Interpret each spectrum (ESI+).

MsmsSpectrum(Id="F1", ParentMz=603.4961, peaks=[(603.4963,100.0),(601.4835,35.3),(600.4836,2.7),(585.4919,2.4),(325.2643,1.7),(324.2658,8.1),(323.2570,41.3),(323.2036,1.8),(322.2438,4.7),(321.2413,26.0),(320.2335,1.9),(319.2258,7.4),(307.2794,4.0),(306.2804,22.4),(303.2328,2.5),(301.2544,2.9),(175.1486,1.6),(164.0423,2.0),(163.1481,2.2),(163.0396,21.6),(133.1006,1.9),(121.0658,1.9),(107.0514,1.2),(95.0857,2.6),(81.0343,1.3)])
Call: Ion formula probably C36H68NaO5+. This scan alone may not settle the call. Eluted at 8.9 min.

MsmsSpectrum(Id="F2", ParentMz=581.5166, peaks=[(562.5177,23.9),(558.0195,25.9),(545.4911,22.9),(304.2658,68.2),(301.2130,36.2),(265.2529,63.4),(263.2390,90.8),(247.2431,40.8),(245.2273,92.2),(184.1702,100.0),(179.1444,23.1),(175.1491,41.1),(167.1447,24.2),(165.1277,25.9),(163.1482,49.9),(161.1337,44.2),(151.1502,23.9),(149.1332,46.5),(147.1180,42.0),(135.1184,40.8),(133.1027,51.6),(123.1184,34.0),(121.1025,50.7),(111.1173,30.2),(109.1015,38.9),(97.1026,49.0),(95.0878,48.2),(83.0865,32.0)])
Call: Ion formula probably C36H69O5+. Eluted at 9.0 min.
Peak formulas, by exact mass: 83.0865 = C6H11+ | 97.1026 = C7H13+ | 109.1015 = C8H13+ | 111.1173 = C8H15+ | 123.1184 = C9H15+ | 133.1027 = C10H13+ | 147.1180 = C11H15+ | 149.1332 = C11H17+ | 161.1337 = C12H17+ | 163.1482 = C12H19+ | 165.1277 = C11H17O+ | 167.1447 = C11H19O+ | 175.1491 = C13H19+ | 179.1444 = C12H19O+ | 245.2273 = C18H29+ | 247.2431 = C18H31+ | 263.2390 = C18H31O+ | 265.2529 = C18H33O+ | 545.4911 = C36H65O3+ (2 H2O lost)
Structure candidates for C36H68O5 [M+H]+, most likely first: 16% 12-(12-hydroxyoctadecanoyloxy)octadec-9-enoic acid, CCCCCCC(O)CCCCCCCCCCC(=O)OC(CC=CCCCCCCCC(=O)O)CCCCCC | 7% [(Z,12R)-12-hydroxyoctadec-9-enoyl] 12-hydroxyoctadecanoate, CCCCCCC(O)CC=CCCCCCCCC(=O)OC(=O)CCCCCCCCCCC(O)CCCCCC | 77% not listed

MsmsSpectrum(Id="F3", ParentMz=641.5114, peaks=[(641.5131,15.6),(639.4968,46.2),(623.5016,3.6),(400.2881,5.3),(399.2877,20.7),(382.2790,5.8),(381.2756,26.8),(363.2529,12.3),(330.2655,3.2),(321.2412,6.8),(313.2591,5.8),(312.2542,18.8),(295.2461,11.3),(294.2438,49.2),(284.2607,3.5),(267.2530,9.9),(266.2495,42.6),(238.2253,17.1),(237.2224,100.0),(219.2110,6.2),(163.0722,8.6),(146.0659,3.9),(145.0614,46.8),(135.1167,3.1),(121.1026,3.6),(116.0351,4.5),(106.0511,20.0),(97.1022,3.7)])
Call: C36H69N2O7+; most likely C36H68N2O7 as [M+H]+. No structure assigned. Eluted at 9.0 min.
Peak formulas, by exact mass: 106.0511 = C3H8NO3+ | 116.0351 = C4H6NO3+ | 145.0614 = C5H9N2O3+ | 163.0722 = C5H11N2O4+ | 219.2110 = C16H27+ | 237.2224 = C16H29O+ | 266.2495 = C17H32NO+ | 294.2438 = C18H32NO2+ | 312.2542 = C18H34NO3+ | 363.2529 = C17H35N2O6+ | 381.2756 = C21H37N2O4+ | 399.2877 = C21H39N2O5+ | 641.5131 = C36H69N2O7+ (precursor)
Structure candidates for C36H68N2O7 [M+H]+, most likely first: 21% Topostin D (D640), CCCCCCCCCCCCCC(CC(=O)NCC(=O)NC(CO)C(=O)O)OC(=O)CCCCCCCCCCCC(C)C | 20% CC(C)CCCCCCCCCCCC(=O)OC(CCCCCCCCCCC(C)C)CC(=O)NCC(=O)NC(CO)C(=O)O | 13% NAGlySer 15:0/16:0, CCCCCCCCCCCCCCC(=O)OC(CCCCCCCC)CCCCCCC(=O)NCC(=O)NC(CO)C(=O)O | 46% not listed

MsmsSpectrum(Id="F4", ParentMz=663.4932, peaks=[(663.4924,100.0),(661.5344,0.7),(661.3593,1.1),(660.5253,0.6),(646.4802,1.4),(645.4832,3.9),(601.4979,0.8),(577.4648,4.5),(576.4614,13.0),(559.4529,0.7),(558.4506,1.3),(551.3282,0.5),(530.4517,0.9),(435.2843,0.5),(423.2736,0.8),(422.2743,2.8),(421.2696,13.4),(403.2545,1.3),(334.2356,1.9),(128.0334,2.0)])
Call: Tentatively Topostin D (D640), CCCCCCCCCCCCCC(CC(=O)NCC(=O)NC(CO)C(=O)O)OC(=O)CCCCCCCCCCCC(C)C or a related isomer (C36H68N2O7, [M+Na]+). Likely class: Carboxylic acids and derivatives. Eluted at 9.0 min.
Peak formulas, by exact mass: 334.2356 = C18H33NNaO3+ | 421.2696 = C21H38N2NaO5+ | 435.2843 = C22H40N2NaO5+ | 530.4517 = C32H61NNaO3+ | 559.4529 = C34H59N2O4+ | 601.4979 = C35H66N2NaO4+ (CH2O3 lost) | 645.4832 = C36H66N2NaO6+ (H2O lost) | 663.4924 = C36H68N2NaO7+ (precursor)
Structure candidates for C36H68N2O7 [M+Na]+, most likely first: 30% CC(C)CCCCCCCCCCCC(=O)OC(CCCCCCCCCCC(C)C)CC(=O)NCC(=O)NC(CO)C(=O)O | 11% Topostin D (D640), CCCCCCCCCCCCCC(CC(=O)NCC(=O)NC(CO)C(=O)O)OC(=O)CCCCCCCCCCCC(C)C | 4% NAGlySer 15:0/16:0, CCCCCCCCCCCCCCC(=O)OC(CCCCCCCC)CCCCCCC(=O)NCC(=O)NC(CO)C(=O)O | 3% CC(C)CCCCCCCCCCCC(CC(=O)NCC(=O)NC(CO)C(=O)O)OC(=O)CCCCCCCCCCC(C)C (in silico) | 52% not listed

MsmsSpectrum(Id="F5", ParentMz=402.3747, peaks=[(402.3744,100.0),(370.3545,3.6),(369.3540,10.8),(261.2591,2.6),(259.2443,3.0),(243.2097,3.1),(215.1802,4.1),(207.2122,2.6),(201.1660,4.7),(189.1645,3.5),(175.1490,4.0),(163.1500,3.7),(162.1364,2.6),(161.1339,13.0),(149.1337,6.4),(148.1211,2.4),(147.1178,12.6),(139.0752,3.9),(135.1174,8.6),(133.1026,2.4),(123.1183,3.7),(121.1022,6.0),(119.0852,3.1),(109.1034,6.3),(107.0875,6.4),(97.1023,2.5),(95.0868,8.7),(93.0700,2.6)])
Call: C27H48NO+; most likely C27H47NO as [M+H]+. No structure assigned. Likely class: Steroids and steroid derivatives. Eluted at 9.1 min.
Peak formulas, by exact mass: 93.0700 = C7H9+ | 95.0868 = C7H11+ | 97.1023 = C7H13+ | 119.0852 = C9H11+ | 123.1183 = C9H15+ | 133.1026 = C10H13+ | 147.1178 = C11H15+ | 149.1337 = C11H17+ | 161.1339 = C12H17+ | 163.1500 = C12H19+ | 175.1490 = C13H19+ | 189.1645 = C14H21+ | 201.1660 = C15H21+ | 207.2122 = C15H27+ | 215.1802 = C16H23+ | 243.2097 = C18H27+ | 259.2443 = C19H31+ | 261.2591 = C19H33+ | 402.3744 = C27H48NO+ (precursor)
Structure candidates for C27H47NO [M+H]+, most likely first: 28% CC(C)CCCC(C)C1CCC2C3CC=C4CC(NO)CCC4(C)C3CCC12C | 6% CNC(C)CCCC(C)C1CCC2C3CC=C4CC(O)CCC4(C)C3CCC12C | 5% CC(C)CCCC(C)C1CCC2C3CC=C4CC(ON)CCC4(C)C3CCC12C | 4% CC(C)CCCC(C)C1CCC2C3CC(=NO)C4CCCCC4(C)C3CCC12C | 57% not listed

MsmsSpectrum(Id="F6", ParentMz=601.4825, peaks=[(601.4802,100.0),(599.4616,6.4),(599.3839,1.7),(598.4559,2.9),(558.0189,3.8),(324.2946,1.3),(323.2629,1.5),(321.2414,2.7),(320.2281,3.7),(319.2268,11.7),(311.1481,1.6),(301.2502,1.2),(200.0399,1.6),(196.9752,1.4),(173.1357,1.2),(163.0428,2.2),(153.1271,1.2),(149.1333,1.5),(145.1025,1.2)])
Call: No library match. Formula: undetermined. By mass alone: 149.1333 C11H17+, 145.1025 C11H13+. Eluted at 9.1 min.

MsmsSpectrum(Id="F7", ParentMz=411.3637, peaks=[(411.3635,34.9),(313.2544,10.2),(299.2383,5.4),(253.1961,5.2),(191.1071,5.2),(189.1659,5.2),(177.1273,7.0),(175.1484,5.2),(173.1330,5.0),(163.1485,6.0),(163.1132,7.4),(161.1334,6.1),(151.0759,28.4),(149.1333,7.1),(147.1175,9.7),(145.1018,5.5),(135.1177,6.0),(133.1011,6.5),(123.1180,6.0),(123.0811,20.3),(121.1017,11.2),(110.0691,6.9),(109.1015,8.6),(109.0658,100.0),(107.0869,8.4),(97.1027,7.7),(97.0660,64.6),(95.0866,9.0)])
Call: C29H47O+; most likely C29H46O as [M+H]+. No structure assigned. Likely class: Steroids and steroid derivatives. This scan alone may not settle the call. Eluted at 9.1 min.
Peak formulas, by exact mass: 95.0866 = C7H11+ | 97.0660 = C6H9O+ | 97.1027 = C7H13+ | 107.0869 = C8H11+ | 109.0658 = C7H9O+ | 109.1015 = C8H13+ | 123.0811 = C8H11O+ | 123.1180 = C9H15+ | 133.1011 = C10H13+ | 145.1018 = C11H13+ | 147.1175 = C11H15+ | 149.1333 = C11H17+ | 161.1334 = C12H17+ | 163.1132 = C11H15O+ | 163.1485 = C12H19+ | 173.1330 = C13H17+ | 175.1484 = C13H19+ | 177.1273 = C12H17O+ | 189.1659 = C14H21+ | 253.1961 = C19H25+ | 299.2383 = C21H31O+ | 313.2544 = C22H33O+ (C7H14 lost) | 411.3635 = C29H47O+ (precursor)
Structure candidates for C29H46O [M+H]+, most likely first: 19% Stigmasta-4,22-dien-3-one, CCC(C=CC(C)C1CCC2C3CCC4=CC(=O)CCC4(C)C3CCC12C)C(C)C | 3% C=C(CCC(C)C1CCC2C3CCC4=CC(=O)CCC4(C)C3CCC12C)C(C)CC | 78% not listed

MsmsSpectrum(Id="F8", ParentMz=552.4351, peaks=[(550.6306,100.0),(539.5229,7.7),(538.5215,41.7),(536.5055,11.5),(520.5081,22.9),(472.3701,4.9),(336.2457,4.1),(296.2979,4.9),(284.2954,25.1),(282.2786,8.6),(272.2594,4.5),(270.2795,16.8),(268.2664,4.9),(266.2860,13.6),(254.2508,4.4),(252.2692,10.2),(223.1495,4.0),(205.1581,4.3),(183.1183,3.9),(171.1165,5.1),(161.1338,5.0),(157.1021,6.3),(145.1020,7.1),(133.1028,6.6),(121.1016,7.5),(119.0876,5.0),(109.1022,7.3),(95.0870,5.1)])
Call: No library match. Formula: undetermined. By mass alone: 157.1021 C12H13+, 145.1020 C11H13+, 133.1028 C10H13+, 109.1022 C8H13+, 95.0870 C7H11+. Eluted at 9.1 min.

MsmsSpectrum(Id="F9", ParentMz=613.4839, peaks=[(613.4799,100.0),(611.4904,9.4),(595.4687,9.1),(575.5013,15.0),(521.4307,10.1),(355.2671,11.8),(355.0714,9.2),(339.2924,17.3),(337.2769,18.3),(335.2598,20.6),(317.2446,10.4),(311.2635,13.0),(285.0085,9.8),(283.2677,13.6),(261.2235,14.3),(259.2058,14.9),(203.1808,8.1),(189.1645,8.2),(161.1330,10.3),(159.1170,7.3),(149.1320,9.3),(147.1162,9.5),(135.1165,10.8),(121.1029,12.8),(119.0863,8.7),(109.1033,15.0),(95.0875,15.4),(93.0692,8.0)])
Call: C39H65O5+; most likely C39H64O5 as [M+H]+. No structure assigned. Eluted at 9.2 min.
Peak formulas, by exact mass: 93.0692 = C7H9+ | 119.0863 = C9H11+ | 147.1162 = C11H15+ | 149.1320 = C11H17+ | 159.1170 = C12H15+ | 161.1330 = C12H17+ | 189.1645 = C14H21+ | 203.1808 = C15H23+ | 259.2058 = C18H27O+ | 261.2235 = C18H29O+ | 335.2598 = C21H35O3+ | 337.2769 = C21H37O3+ | 339.2924 = C21H39O3+ | 355.2671 = C24H35O2+ | 613.4799 = C39H65O5+ (precursor)

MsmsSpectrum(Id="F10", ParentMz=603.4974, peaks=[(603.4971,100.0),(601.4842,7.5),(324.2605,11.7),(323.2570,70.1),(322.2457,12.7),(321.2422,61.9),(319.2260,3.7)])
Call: Ion formula probably C36H68NaO5+. Eluted at 9.3 min.
Structure candidates for C36H68O5 [M+Na]+, most likely first: 18% [(Z,12R)-12-hydroxyoctadec-9-enoyl] 12-hydroxyoctadecanoate, CCCCCCC(O)CC=CCCCCCCCC(=O)OC(=O)CCCCCCCCCCC(O)CCCCCC | 9% 12-(12-hydroxyoctadecanoyloxy)octadec-9-enoic acid, CCCCCCC(O)CCCCCCCCCCC(=O)OC(CC=CCCCCCCCC(=O)O)CCCCCC | 73% not listed

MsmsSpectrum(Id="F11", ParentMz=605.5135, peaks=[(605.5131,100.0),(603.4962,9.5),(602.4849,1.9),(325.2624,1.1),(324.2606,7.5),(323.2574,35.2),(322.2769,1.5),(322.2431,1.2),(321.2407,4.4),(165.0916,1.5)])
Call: C36H70NaO5+; most likely C36H70O5 as [M+Na]+. No structure assigned. Likely class: Fatty Acyls. Another ion of the same compound would help confirm this. Eluted at 9.3 min.
Peak formulas, by exact mass: 165.0916 = C10H13O2+ | 321.2407 = C18H34NaO3+ | 605.5131 = C36H70NaO5+ (precursor)

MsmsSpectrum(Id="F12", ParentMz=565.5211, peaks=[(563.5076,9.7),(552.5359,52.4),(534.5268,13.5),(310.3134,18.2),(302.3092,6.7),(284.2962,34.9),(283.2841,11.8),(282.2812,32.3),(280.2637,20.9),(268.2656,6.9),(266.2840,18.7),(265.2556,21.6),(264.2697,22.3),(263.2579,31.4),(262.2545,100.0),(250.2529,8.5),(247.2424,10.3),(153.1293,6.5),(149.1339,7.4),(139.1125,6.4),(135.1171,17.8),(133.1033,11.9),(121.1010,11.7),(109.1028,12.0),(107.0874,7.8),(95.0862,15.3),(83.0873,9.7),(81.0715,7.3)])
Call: Ion formula C36H69O4+; adduct and structure open. This scan alone may not settle the call. Some main peaks are unassigned, so the spectrum may be mixed. Eluted at 9.3 min.

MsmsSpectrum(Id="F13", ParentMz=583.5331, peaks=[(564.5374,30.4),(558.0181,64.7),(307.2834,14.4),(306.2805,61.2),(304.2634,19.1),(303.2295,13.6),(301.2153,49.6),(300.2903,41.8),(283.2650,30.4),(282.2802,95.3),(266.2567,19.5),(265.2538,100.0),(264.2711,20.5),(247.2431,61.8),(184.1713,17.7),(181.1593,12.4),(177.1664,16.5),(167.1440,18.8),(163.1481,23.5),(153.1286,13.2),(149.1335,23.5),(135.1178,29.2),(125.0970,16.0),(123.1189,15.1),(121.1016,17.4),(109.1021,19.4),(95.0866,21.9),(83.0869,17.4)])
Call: C36H71O5+; most likely C36H70O5 as [M+H]+. No structure assigned. Likely class: Fatty Acyls. This scan alone may not settle the call. Eluted at 9.3 min.
Peak formulas, by exact mass: 83.0869 = C6H11+ | 95.0866 = C7H11+ | 109.1021 = C8H13+ | 125.0970 = C8H13O+ | 149.1335 = C11H17+ | 153.1286 = C10H17O+ | 163.1481 = C12H19+ | 167.1440 = C11H19O+ | 181.1593 = C12H21O+ | 247.2431 = C18H31+ | 265.2538 = C18H33O+ | 283.2650 = C18H35O2+
Structure candidates for C36H70O5 [M+H]+, most likely first: 11% 12-(12-hydroxyoctadecanoyloxy)octadecanoic acid, CCCCCCC(O)CCCCCCCCCCC(=O)OC(CCCCCC)CCCCCCCCCCC(=O)O | 5% 12-(7-hydroxyoctadecanoyloxy)octadecanoic acid, CCCCCCCCCCCC(O)CCCCCC(=O)OC(CCCCCC)CCCCCCCCCCC(=O)O | 84% not listed

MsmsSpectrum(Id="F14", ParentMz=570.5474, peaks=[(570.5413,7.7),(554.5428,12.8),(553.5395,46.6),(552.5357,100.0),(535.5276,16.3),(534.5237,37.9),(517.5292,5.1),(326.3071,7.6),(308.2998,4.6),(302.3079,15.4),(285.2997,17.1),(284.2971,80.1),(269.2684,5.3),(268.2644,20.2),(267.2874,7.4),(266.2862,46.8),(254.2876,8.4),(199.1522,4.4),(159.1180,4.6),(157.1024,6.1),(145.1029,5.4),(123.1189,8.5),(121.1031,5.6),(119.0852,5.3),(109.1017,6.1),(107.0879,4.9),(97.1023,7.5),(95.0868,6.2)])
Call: A weak lead: Cer 35:0;O3, C35H71NO4, [M+H]+. Eluted at 9.4 min.
Peak formulas, by exact mass: 95.0868 = C7H11+ | 97.1023 = C7H13+ | 109.1017 = C8H13+ | 119.0852 = C9H11+ | 145.1029 = C11H13+ | 157.1024 = C12H13+ | 159.1180 = C12H15+ | 266.2862 = C18H36N+ | 268.2644 = C17H34NO+ | 284.2971 = C18H38NO+ | 302.3079 = C18H40NO2+ | 326.3071 = C20H40NO2+ | 534.5237 = C35H68NO2+ (2 H2O lost) | 552.5357 = C35H70NO3+ (H2O lost) | 570.5413 = C35H72NO4+ (precursor)

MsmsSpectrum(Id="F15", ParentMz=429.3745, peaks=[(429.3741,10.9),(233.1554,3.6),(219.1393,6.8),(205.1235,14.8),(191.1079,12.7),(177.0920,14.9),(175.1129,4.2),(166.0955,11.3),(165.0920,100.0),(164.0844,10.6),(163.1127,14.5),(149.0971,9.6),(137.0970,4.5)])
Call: C29H49O2+; most likely C29H48O2 as [M+H]+. No structure assigned. Likely class: Prenol lipids. Eluted at 9.4 min.
Peak formulas, by exact mass: 137.0970 = C9H13O+ | 149.0971 = C10H13O+ | 163.1127 = C11H15O+ | 165.0920 = C10H13O2+ | 175.1129 = C12H15O+ | 177.0920 = C11H13O2+ | 191.1079 = C12H15O2+ | 205.1235 = C13H17O2+ | 219.1393 = C14H19O2+ | 429.3741 = C29H49O2+ (precursor)
Structure candidates for C29H48O2 [M+H]+, most likely first: 30% C=C(C)CCCC(C)CCCC(C)CCCC1(C)CCc2c(C)c(O)c(C)c(C)c2O1 | 3% C=C(C)C(CCC(C)CCCC(C)C)CCC1(C)CCc2c(C)c(O)c(C)c(C)c2O1 | 67% not listed

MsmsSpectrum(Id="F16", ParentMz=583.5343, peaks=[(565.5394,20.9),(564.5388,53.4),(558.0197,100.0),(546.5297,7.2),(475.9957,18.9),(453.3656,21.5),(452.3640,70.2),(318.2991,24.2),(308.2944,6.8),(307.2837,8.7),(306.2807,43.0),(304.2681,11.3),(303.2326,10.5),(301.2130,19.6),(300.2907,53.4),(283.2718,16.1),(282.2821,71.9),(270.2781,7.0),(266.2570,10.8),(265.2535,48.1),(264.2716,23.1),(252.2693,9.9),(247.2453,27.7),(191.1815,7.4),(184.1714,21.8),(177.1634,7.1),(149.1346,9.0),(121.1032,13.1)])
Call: Ion formula probably C36H71O5+. This scan alone may not settle the call. Some main peaks are unassigned, so the spectrum may be mixed. Eluted at 9.4 min.

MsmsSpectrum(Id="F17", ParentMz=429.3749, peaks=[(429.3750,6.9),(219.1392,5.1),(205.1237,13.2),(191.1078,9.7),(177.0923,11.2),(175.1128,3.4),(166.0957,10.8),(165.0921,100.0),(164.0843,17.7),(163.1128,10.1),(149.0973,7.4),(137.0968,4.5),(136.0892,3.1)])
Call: C29H49O2+; most likely C29H48O2 as [M+H]+. No structure assigned. Eluted at 9.4 min.
Peak formulas, by exact mass: 137.0968 = C9H13O+ | 149.0973 = C10H13O+ | 163.1128 = C11H15O+ | 165.0921 = C10H13O2+ | 177.0923 = C11H13O2+ | 191.1078 = C12H15O2+ | 205.1237 = C13H17O2+ | 219.1392 = C14H19O2+ | 429.3750 = C29H49O2+ (precursor)
Structure candidates for C29H48O2 [M+H]+, most likely first: 30% C=C(C)CCCC(C)CCCC(C)CCCC1(C)CCc2c(C)c(O)c(C)c(C)c2O1 | 3% C=C(C)C(CCC(C)CCCC(C)C)CCC1(C)CCc2c(C)c(O)c(C)c(C)c2O1 | 67% not listed

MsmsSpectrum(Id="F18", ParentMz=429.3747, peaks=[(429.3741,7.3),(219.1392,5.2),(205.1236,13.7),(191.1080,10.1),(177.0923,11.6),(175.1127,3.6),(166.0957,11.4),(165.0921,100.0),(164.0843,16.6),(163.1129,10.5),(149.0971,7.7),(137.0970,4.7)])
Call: C29H49O2+; most likely C29H48O2 as [M+H]+. No structure assigned. Likely class: Prenol lipids. Eluted at 9.4 min.
Peak formulas, by exact mass: 137.0970 = C9H13O+ | 149.0971 = C10H13O+ | 163.1129 = C11H15O+ | 165.0921 = C10H13O2+ | 177.0923 = C11H13O2+ | 191.1080 = C12H15O2+ | 205.1236 = C13H17O2+ | 219.1392 = C14H19O2+ | 429.3741 = C29H49O2+ (precursor)
Structure candidates for C29H48O2 [M+H]+, most likely first: 30% C=C(C)CCCC(C)CCCC(C)CCCC1(C)CCc2c(C)c(O)c(C)c(C)c2O1 | 3% C=C(C)C(CCC(C)CCCC(C)C)CCC1(C)CCc2c(C)c(O)c(C)c(C)c2O1 | 67% not listed

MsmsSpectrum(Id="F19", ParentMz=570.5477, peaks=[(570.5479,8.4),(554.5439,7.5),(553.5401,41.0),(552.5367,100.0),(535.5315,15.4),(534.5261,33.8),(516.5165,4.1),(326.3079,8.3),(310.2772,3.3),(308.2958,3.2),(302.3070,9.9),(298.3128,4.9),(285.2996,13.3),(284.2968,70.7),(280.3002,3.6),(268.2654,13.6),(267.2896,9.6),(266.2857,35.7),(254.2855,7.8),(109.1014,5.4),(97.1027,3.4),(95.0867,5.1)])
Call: A weak lead: Cer 35:0;O3, C35H71NO4, [M+H]+. Eluted at 9.4 min.
Peak formulas, by exact mass: 95.0867 = C7H11+ | 109.1014 = C8H13+ | 254.2855 = C17H36N+ | 266.2857 = C18H36N+ | 268.2654 = C17H34NO+ | 284.2968 = C18H38NO+ | 298.3128 = C19H40NO+ | 302.3070 = C18H40NO2+ | 326.3079 = C20H40NO2+ | 516.5165 = C35H66NO+ (3 H2O lost) | 534.5261 = C35H68NO2+ (2 H2O lost) | 552.5367 = C35H70NO3+ (H2O lost) | 570.5479 = C35H72NO4+ (precursor)
